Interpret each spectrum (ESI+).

add_spectrum(id="F1", precursorCharge="1+", parentMz=295.1904, data=[(221.1170, 100, "C13H17O3+ (loss of C4H10O)"), (193.1221, 52, "C12H17O2+"), (85.0281, 43, "C4H5O2+"), (101.0230, 38, "C4H5O3+"), (175.1116, 35, "C12H15O+"), (139.1116, 27, "C9H15O+"), (239.1275, 21, "C13H19O4+ (loss of C4H8)"), (203.1064, 18), (165.0545, 16, "C9H9O3+"), (179.1067, 14, "C11H15O2+")])
Interpretation: Likely formula C17H26O4 ([M+H]+, ion C17H27O4+). It comes off at 0.5 min.

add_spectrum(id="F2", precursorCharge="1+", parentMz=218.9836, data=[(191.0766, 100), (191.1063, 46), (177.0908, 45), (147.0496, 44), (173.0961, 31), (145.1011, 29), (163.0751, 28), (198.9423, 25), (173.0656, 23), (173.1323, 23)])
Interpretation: No confident match or formula. It comes off at 0.7 min.

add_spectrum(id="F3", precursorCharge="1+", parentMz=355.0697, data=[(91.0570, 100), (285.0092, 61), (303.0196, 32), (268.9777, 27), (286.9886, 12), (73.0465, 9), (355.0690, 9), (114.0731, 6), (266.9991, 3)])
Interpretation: Likely siloxane background ion. It comes off at 0.3 min.

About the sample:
Organism or sample type: Ostreopsis
Instrument: LTQ Orbitrap Elite
Preparation in this study: Culture supernatant extracted by solid phase extraction on PPL at pH 2 or pH 8, eluted with methanol; LC-MS/MS on LTQ Orbitrap Elite, HCD 25 fragmentation in some runs.
Extract: PPL solid phase extraction at pH 8
Material: culture supernatant
Title: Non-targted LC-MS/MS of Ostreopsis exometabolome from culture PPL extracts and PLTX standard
